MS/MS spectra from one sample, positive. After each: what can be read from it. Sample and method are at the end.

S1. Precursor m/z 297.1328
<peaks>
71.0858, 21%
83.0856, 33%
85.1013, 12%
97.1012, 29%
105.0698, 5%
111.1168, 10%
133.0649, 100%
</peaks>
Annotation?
Best ion formula, uncertain: C15H21O6+. (p = 0.66). Retention 10.9 min.
Peak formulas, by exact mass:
- 71.0858: C5H11+
- 83.0856: C6H11+
- 85.1013: C6H13+
- 97.1012: C7H13+
- 105.0698: C8H9+ loss of C7H12O6
- 111.1168: C8H15+ loss of C7H6O6
- 133.0649: C9H9O+ loss of C6H12O5

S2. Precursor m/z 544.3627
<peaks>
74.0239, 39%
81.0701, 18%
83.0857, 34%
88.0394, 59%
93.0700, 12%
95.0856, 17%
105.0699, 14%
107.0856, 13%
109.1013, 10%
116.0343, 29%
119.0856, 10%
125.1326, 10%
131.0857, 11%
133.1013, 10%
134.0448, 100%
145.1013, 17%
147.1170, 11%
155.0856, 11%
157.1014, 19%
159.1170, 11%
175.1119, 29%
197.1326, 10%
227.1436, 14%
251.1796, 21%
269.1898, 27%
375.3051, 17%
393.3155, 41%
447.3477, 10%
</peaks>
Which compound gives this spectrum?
Best ion formula, uncertain: C32H50NO6+. (p = 0.53). Retention 10.9 min.
Peak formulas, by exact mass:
- 74.0239: C2H4NO2+
- 81.0701: C6H9+
- 83.0857: C6H11+
- 88.0394: C3H6NO2+
- 93.0700: C7H9+
- 95.0856: C7H11+
- 105.0699: C8H9+
- 107.0856: C8H11+
- 109.1013: C8H13+
- 116.0343: C4H6NO3+
- 119.0856: C9H11+
- 125.1326: C9H17+
- 131.0857: C10H11+
- 133.1013: C10H13+
- 134.0448: C4H8NO4+
- 145.1013: C11H13+
- 147.1170: C11H15+
- 155.0856: C12H11+
- 157.1014: C12H13+
- 159.1170: C12H15+
- 175.1119: C12H15O+
- 197.1326: C15H17+
- 227.1436: C16H19O+
- 251.1796: C19H23+
- 269.1898: C19H25O+
- 375.3051: C28H39+ loss of C4H11NO6
- 393.3155: C28H41O+ loss of C4H9NO5
- 447.3477: C28H47O4+ loss of C4H3NO2

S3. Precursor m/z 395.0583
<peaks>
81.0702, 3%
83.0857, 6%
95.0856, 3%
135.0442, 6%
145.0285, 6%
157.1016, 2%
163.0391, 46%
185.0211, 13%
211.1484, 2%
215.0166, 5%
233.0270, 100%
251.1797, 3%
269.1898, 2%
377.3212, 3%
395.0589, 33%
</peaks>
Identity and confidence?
Tentatively 2-O-caffeoylglucaric acid, O=C(C=Cc1ccc(O)c(O)c1)OC(C(=O)O)C(O)C(O)C(O)C(=O)O or a related isomer (C15H16O11, [M+Na]+). Likely class: Organooxygen compounds. (p = 0.52). Retention 10.9 min.
Structure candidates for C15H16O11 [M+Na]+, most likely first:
- 0.39 2-O-caffeoylglucaric acid, O=C(C=Cc1ccc(O)c(O)c1)OC(C(=O)O)C(O)C(O)C(O)C(=O)O
- 0.04 O=C(C=Cc1ccc(O)c(O)c1)OC(=O)C(O)C(O)C(O)C(O)C(=O)O
- 0.57 other
Peak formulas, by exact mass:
- 83.0857: C6H11+
- 135.0442: C8H7O2+
- 145.0285: C9H5O2+
- 163.0391: C9H7O3+
- 185.0211: C9H6NaO3+
- 215.0166: C6H8NaO7+ loss of C9H8O4
- 233.0270: C6H10NaO8+ loss of C9H6O3
- 395.0589: precursor

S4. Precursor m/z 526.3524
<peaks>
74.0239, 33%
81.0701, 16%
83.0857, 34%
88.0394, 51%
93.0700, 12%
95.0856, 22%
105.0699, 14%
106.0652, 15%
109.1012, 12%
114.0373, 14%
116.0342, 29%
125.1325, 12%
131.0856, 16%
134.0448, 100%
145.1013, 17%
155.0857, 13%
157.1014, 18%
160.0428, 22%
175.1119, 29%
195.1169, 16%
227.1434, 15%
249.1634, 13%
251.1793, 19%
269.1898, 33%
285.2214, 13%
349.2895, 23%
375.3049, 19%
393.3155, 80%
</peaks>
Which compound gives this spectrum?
Ranked ion formulas (unconfirmed): C32H48NO5+ 0.88. Assuming C32H48NO5+: assigned ions: 393.3155 C28H41O+, 375.3049 C28H39+, 349.2895 C26H37+, 285.2214 C20H29O+, 269.1898 C19H25O+, 251.1793 C19H23+, 249.1634 C19H21+, 227.1434 C16H19O+, 195.1169 C15H15+, 175.1119 C12H15O+, 157.1014 C12H13+, 155.0857 C12H11+, 145.1013 C11H13+, 134.0448 C4H8NO4+, 131.0856 C10H11+, 125.1325 C9H17+, 116.0342 C4H6NO3+, 109.1012 C8H13+, 106.0652 C7H8N+, 105.0699 C8H9+, 95.0856 C7H11+, 93.0700 C7H9+, 88.0394 C3H6NO2+, 83.0857 C6H11+, 81.0701 C6H9+, 74.0239 C2H4NO2+. Retention 11.0 min.

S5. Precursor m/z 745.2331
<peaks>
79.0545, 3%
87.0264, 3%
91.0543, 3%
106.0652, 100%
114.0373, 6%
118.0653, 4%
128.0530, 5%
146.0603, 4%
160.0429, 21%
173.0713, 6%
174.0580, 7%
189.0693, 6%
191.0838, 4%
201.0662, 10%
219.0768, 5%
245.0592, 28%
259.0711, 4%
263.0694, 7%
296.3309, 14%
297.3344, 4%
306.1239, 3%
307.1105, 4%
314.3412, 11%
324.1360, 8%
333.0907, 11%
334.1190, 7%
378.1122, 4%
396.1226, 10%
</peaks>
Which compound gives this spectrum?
Likely formula C33H40N6O10S2 ([M+H]+, ion C33H41N6O10S2+). (p = 0.80). Retention 11.0 min.
Structure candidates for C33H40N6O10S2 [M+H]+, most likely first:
- 0.11 CC1(C)SC(C(NC(=O)C(NC(=O)C(NC(=O)C(NC=O)c2ccccc2)C2NC(C(=O)O)C(C)(C)S2)c2ccccc2)C(=O)O)NC1C(=O)O (in silico)
- 0.05 CC1(C)SC(CN(C(=O)O)C(=O)C(NC(=O)C(NC(=O)C(NC=O)c2ccccc2)C2NC(C(=O)O)C(C)(C)S2)c2ccccc2)NC1C(=O)O (in silico)
- 0.84 other
Peak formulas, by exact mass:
- 106.0652: C7H8N+
- 114.0373: C5H8NS+
- 118.0653: C8H8N+
- 128.0530: C6H10NS+
- 146.0603: C9H8NO+
- 160.0429: C6H10NO2S+
- 173.0713: C10H9N2O+
- 174.0580: C7H12NO2S+
- 219.0768: C11H11N2O3+
- 263.0694: C9H15N2O5S+

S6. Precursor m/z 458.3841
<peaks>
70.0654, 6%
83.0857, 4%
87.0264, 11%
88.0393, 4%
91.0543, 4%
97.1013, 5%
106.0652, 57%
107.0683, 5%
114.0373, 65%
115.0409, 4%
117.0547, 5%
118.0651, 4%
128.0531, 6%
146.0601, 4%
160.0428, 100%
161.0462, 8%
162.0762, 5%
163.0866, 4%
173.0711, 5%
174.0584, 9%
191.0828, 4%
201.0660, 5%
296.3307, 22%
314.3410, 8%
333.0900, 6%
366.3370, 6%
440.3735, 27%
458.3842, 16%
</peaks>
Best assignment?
Mass differences fit H2O to 440.3735, C6H10O5 to 296.3307. Fragments with one fitting formula: 162.0762 C6H12NO4+, 117.0547 C5H9O3+, 106.0652 C7H8N+, 70.0654 C4H8N+. Retention 11.0 min.

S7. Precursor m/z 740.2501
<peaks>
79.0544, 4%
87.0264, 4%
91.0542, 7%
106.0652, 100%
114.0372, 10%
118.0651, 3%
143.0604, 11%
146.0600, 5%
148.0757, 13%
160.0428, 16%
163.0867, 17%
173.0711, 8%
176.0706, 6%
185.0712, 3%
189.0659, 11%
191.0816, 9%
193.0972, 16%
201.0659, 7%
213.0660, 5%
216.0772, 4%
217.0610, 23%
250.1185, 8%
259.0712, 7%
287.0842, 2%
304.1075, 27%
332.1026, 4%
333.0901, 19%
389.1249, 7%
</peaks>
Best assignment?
Fragments with one fitting formula: 143.0604 C9H7N2+, 106.0652 C7H8N+, 91.0542 C7H7+. Retention 11.1 min.

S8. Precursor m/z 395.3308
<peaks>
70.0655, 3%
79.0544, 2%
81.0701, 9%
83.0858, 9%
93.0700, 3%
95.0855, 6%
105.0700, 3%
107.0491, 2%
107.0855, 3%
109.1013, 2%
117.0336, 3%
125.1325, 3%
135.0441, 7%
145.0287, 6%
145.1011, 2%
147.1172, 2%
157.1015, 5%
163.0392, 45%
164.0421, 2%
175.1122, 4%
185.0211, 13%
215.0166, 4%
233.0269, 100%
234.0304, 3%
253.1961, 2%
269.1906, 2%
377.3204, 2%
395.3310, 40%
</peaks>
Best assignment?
The ion is C28H43O+. This scan alone may not settle the call. Much of the strong signal is not assigned to this ion. Retention 11.2 min.

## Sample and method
Source: Penicillium
Acquired on: Q Exactive
Preparation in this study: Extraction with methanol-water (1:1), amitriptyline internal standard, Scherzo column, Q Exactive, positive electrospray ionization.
Run details: method: Scherzo column, positive ESI, Q Exactive; material: fungal Mycelia; time: 1 week; extract: methanol-water (1:1)
Dataset: Tomato Endophyte Positive Mode
Repository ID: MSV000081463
